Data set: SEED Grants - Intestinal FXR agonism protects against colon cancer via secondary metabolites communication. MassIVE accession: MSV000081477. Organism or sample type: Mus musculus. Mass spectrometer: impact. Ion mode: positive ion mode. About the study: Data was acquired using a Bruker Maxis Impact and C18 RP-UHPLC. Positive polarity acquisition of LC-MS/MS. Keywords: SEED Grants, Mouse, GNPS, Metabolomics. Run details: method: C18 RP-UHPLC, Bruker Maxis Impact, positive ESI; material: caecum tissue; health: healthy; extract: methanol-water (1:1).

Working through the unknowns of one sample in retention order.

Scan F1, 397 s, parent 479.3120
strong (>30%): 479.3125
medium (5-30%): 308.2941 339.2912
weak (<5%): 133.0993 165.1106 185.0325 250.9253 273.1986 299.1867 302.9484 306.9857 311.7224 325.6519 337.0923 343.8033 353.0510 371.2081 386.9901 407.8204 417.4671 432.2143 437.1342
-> Composition C29H44NaO4+; not identified further. This ion alone may not settle the call.

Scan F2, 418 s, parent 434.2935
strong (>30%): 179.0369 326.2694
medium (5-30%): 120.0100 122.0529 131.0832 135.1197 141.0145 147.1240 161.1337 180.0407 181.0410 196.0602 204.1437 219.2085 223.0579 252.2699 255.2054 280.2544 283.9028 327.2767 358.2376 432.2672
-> Ion formula probably C22H44NO5S+. Likely class: Carboxylic acids and derivatives.
Chance of each structure for C22H43NO5S [M+H]+: CCCCCCCCCCCCCCCC(=O)NC(CSCC(O)CO)C(=O)O: 21% | CCCCCCCCCCCCCCCC(=O)NC(CSC(C)C(O)O)C(=O)O: 5% | something else: 74%
Assigned peaks: m/z 326.2694 C19H36NO3+ (C3H8O2S lost) | m/z 179.0369 C6H11O4S+

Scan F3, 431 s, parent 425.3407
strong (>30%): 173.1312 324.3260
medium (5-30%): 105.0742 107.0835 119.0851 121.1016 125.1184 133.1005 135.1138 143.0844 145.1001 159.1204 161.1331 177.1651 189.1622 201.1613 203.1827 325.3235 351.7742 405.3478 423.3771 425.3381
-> Composition C29H45O2+; not identified further. Some main peaks are unassigned, so the spectrum may be mixed.

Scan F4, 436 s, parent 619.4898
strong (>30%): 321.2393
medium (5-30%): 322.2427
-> Ion formula probably C36H68NaO6+.
Assigned peaks: m/z 321.2393 C18H34NaO3+

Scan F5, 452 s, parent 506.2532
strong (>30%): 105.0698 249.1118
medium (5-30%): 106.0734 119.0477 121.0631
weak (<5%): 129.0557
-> Tentatively Cc1ccc(C2OCC(C3OC(c4ccc(C)cc4)OC4COC(c5ccc(C)cc5)OC43)O2)cc1 or a related isomer (C30H32O6, [M+NH4]+).
Chance of each structure for C30H32O6 [M+NH4]+: Cc1ccc(C2OCC(C3OC(c4ccc(C)cc4)OC4COC(c5ccc(C)cc5)OC43)O2)cc1: 19% | something else: 81%
Assigned peaks: m/z 249.1118 C14H17O4+ | m/z 105.0698 C8H9+

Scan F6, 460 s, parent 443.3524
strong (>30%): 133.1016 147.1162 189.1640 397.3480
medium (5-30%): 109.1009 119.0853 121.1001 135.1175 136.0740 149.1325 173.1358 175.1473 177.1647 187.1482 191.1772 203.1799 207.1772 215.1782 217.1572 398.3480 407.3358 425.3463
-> Composition C29H47O3+; not identified further. A better scan would help confirm this.
Assigned peaks: m/z 217.1572 C15H21O+ | m/z 215.1782 C16H23+ | m/z 189.1640 C14H21+ | m/z 187.1482 C14H19+ | m/z 175.1473 C13H19+ | m/z 149.1325 C11H17+ | m/z 147.1162 C11H15+ | m/z 133.1016 C10H13+ | m/z 121.1001 C9H13+ | m/z 119.0853 C9H11+ | m/z 109.1009 C8H13+

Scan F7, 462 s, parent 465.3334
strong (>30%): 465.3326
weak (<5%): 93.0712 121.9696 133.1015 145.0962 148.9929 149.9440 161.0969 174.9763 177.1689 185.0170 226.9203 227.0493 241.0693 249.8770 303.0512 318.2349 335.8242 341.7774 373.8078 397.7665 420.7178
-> Ion formula probably C29H46NaO3+. A better scan would help confirm this.

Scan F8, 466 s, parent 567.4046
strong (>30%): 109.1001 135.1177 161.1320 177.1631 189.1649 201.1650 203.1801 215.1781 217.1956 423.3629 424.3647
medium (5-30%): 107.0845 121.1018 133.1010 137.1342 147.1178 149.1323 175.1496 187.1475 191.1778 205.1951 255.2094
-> Ion formula probably C36H55O5+. A better scan would help confirm this.

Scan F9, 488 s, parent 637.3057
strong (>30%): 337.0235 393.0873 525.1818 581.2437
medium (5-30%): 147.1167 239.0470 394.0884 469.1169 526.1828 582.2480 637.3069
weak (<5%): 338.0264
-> Ion formula probably C33H51O8P2+.
Chance of each structure for C33H50O8P2 [M+H]+: CC(C)(C)c1ccc(OP2(=O)OCC3(CO2)COP(=O)(Oc2ccc(C(C)(C)C)cc2C(C)(C)C)OC3)c(C(C)(C)C)c1: 47% | something else: 53%
Assigned peaks: m/z 637.3069 precursor | m/z 581.2437 C29H43O8P2+ (C4H8 lost) | m/z 469.1169 C21H27O8P2+ (C12H24 lost) | m/z 239.0470 C11H12O4P+ | m/z 147.1167 C11H15+

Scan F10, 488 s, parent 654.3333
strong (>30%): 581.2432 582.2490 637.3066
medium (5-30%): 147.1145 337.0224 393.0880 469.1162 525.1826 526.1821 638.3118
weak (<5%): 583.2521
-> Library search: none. Formula: undetermined. Mass differences fit NH3 to 637.3066.

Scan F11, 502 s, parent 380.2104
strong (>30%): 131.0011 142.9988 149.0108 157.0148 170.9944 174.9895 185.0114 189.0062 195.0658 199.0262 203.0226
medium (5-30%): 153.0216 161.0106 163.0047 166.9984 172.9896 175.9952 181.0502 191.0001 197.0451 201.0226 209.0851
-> Likely metal adduct ion.

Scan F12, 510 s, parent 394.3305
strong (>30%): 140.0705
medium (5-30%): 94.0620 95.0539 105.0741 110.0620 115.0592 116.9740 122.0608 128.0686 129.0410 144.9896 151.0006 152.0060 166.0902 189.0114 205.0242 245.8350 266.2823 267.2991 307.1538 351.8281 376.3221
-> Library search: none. Formula candidates: C24H44NO3+ (score 0.29, explains 24%). Low-mass fragments fit 140.0705 C7H10NO2+.

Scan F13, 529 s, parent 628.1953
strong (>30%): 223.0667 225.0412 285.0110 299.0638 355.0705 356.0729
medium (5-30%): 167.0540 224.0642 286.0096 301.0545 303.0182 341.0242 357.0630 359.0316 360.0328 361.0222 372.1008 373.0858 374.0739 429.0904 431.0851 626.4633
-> Likely siloxane background ion.

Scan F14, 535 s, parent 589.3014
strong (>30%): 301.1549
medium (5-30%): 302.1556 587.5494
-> Ion C33H41N4O6+, likely [M+H]+ of C33H40N4O6; structure open. A better scan would help confirm this.
Chance of each structure for C33H40N4O6 [M+H]+: CCC1=C(C)C(=Cc2[nH]c(Cc3[nH]c(C=C4NC(=O)C(CC)=C4C)c(C)c3CCC(=O)O)c(CCC(=O)O)c2C)NC1=O: 18% | CCC1=C(C)C(=Cc2[nH]c(Cc3[nH]c(C=C4NC(=O)C(C)=C4CC)c(C)c3CCC(=O)O)c(CCC(=O)O)c2C)NC1=O: 14% | CCC1=C(C)C(=O)N=C1Cc1[nH]c(Cc2[nH]c(CC3=NC(=O)C(C)=C3CC)c(C)c2CCC(=O)O)c(CCC(=O)O)c1C: 5% | CCC1=C(C)C(=O)NC1=Cc1[nH]c(Cc2[nH]c(CC3=NC(=O)C(C)=C3CC)c(CCC(=O)O)c2C)c(C)c1CCC(=O)O: 3% | something else: 60%
Assigned peaks: m/z 301.1549 C17H21N2O3+

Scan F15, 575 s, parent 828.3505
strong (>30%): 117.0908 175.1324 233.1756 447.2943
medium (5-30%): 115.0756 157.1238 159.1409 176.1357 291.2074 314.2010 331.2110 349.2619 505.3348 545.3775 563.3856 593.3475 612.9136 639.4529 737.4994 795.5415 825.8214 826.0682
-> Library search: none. Formula: undetermined. Low-mass fragments fit 117.0908 C6H13O2+, 115.0756 C6H11O2+.

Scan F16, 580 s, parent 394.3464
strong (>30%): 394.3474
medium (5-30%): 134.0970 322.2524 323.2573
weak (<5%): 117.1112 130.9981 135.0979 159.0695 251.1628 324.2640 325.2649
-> Composition C28H44N+; not identified further. A better scan would help confirm this.

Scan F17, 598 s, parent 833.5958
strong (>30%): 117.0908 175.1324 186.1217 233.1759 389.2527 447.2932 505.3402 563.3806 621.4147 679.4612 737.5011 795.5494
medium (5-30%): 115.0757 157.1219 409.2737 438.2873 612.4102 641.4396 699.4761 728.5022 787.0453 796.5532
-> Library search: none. Formula: undetermined. Low-mass fragments fit 157.1219 C9H17O2+, 117.0908 C6H13O2+, 115.0757 C6H11O2+.

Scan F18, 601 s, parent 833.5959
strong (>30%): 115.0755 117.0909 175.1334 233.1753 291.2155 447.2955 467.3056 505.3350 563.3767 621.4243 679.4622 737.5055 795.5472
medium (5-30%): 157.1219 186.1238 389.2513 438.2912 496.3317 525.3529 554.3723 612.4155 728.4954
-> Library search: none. Formula: undetermined. Low-mass fragments fit 157.1219 C9H17O2+, 117.0909 C6H13O2+, 115.0755 C6H11O2+.

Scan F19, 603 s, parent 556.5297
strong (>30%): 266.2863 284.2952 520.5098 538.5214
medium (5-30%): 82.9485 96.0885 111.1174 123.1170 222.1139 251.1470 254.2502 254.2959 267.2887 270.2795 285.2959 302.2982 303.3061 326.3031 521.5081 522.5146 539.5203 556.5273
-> Composition C34H70NO4+; not identified further. A better scan would help confirm this.

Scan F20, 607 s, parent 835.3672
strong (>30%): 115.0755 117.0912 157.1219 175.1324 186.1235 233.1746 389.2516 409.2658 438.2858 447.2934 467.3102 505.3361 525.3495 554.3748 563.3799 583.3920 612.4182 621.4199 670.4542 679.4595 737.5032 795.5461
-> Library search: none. Formula: undetermined. Low-mass fragments fit 157.1219 C9H17O2+, 117.0912 C6H13O2+, 115.0755 C6H11O2+.

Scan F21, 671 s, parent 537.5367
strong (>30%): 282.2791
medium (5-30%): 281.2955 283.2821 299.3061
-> Ion C34H69N2O2+, likely [M+H]+ of C34H68N2O2; structure open. A better scan would help confirm this.
Chance of each structure for C34H68N2O2 [M+H]+: N-[2-(hexadecanoylamino)ethyl]hexadecanamide, CCCCCCCCCCCCCCCC(=O)NCCNC(=O)CCCCCCCCCCCCCCC: 45% | something else: 55%
Assigned peaks: m/z 299.3061 C18H39N2O+ | m/z 282.2791 C18H36NO+ | m/z 281.2955 C18H37N2+

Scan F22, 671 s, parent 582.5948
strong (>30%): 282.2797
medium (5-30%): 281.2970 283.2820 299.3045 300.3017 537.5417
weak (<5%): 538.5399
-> Ion formula probably C36H76N3O2+. A better scan would help confirm this.
